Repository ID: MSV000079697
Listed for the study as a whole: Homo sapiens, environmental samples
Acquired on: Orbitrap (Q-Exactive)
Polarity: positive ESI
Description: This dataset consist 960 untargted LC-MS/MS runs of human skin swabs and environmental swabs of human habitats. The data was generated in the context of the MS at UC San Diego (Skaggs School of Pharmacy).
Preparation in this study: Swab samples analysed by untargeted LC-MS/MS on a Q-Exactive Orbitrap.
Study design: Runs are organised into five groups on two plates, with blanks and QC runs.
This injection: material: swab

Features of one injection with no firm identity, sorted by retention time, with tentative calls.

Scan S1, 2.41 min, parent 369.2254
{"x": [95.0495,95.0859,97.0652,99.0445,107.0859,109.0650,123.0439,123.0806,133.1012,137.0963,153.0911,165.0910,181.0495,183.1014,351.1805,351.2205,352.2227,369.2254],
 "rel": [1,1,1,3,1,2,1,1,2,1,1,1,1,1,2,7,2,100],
 "ann": ["C6H7O+","C7H11+","C6H9O+","C5H7O2+","C8H11+","C7H9O+","C7H7O2+","","C10H13+","C9H13O+","C9H13O2+","C10H13O2+","C9H9O4+","C10H15O3+","","","","precursor"]}
-> Best ion formula, uncertain: C20H33O6+. A better scan would help confirm this.
Candidates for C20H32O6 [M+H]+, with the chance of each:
  Picronolide, CCC1OC(=O)C(C)C(=O)C(C)C(O)C(C)CC(C)C(=O)C=CC1(C)O, p=11%
  CCC1OC(=O)C(C)C(=O)C(C)C(O)C(C)(O)CC(C)C(=O)C=CC1C, p=4%
  COC1COC(=O)CC=C(C)C(C)C(OC)COC(=O)CC(C)=CC1C, p=3%
  none of these, p=82%

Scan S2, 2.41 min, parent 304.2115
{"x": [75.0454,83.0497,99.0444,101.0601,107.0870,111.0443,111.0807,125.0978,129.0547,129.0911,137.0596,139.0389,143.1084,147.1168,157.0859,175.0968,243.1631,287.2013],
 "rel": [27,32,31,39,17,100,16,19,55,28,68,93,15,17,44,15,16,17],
 "ann": ["","C5H7O+","C5H7O2+","C5H9O2+","","C6H7O2+","C7H11O+","","C6H9O3+","C7H13O2+","C8H9O2+","C7H7O3+","","C11H15+","C8H13O3+","C8H15O4+","",""]}
-> Likely formula C15H26O5 ([M+NH4]+, ion C15H30NO5+).

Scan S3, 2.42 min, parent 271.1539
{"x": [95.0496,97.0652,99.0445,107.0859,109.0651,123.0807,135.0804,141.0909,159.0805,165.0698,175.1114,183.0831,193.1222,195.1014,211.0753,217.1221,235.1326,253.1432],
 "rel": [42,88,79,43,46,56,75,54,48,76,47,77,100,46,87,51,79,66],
 "ann": ["C6H7O+","C6H9O+","C5H7O2+","C8H11+","C7H9O+","","C9H11O+","C8H13O2+","C11H11O+","","C12H15O+ (C2H8O4 lost)","","C12H17O2+ (C2H6O3 lost)","C11H15O3+ (C3H8O2 lost)","","C14H17O2+ (3 H2O lost)","C14H19O3+ (2 H2O lost)","C14H21O4+ (H2O lost)"]}
-> Best ion formula, uncertain: C14H23O5+. A better scan would help confirm this.

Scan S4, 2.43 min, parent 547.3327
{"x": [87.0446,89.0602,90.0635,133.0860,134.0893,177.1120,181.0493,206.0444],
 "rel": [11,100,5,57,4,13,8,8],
 "ann": ["C4H7O2+","C4H9O2+ (piece *CCOCCO)","","C6H13O3+ (piece *CCOCCOCCO)","","C8H17O4+ (piece *CCOCCOCCOCCO)","C9H9O4+",""]}
-> [M+H]+ of C24H50O13, probably dodecaethylene glycol, OCCOCCOCCOCCOCCOCCOCCOCCOCCOCCOCCOCCO. Class: Organooxygen compounds.
Candidates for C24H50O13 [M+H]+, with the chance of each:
  dodecaethylene glycol, OCCOCCOCCOCCOCCOCCOCCOCCOCCOCCOCCOCCO, p=83%
  none of these, p=17%

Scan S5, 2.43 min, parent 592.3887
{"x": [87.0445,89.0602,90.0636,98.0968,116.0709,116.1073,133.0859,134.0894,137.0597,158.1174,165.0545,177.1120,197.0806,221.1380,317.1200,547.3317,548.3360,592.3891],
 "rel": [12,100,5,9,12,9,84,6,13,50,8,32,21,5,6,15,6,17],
 "ann": ["C4H7O2+","C4H9O2+","","","","","C6H13O3+","","C8H9O2+","C8H16NO2+","C9H9O3+","C8H17O4+","C10H13O4+","C10H21O5+","","C24H51O13+ (C2H7N lost)","","precursor"]}
-> Best ion formula, uncertain: C26H58NO13+. Class: Organooxygen compounds.

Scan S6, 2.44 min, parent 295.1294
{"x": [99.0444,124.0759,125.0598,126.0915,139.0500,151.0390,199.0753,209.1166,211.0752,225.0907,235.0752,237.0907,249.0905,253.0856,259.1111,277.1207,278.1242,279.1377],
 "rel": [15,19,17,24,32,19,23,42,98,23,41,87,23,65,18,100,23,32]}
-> Small ions: 139.0500 C6H7N2O2+, 126.0915 C7H12NO+, 125.0598 C7H9O2+, 124.0759 C7H10NO+, 99.0444 C5H7O2+.

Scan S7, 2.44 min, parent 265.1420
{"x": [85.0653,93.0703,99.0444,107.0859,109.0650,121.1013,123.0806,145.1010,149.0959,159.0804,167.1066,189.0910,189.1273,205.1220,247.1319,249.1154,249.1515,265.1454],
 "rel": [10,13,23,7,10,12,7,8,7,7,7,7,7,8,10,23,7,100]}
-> Precursor loses H2O to 247.1319, C2H4O2 to 205.1220. Small ions: 145.1010 C11H13+, 121.1013 C9H13+, 109.0650 C7H9O+, 107.0859 C8H11+, 99.0444 C5H7O2+, 93.0703 C7H9+, 85.0653 C5H9O+.

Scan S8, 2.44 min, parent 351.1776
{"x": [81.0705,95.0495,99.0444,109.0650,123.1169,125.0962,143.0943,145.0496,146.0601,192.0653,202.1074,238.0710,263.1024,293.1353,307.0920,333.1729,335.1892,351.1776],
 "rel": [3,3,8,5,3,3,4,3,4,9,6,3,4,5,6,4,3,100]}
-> Small ions: 123.1169 C9H15+, 109.0650 C7H9O+, 99.0444 C5H7O2+, 95.0495 C6H7O+, 81.0705 C6H9+.
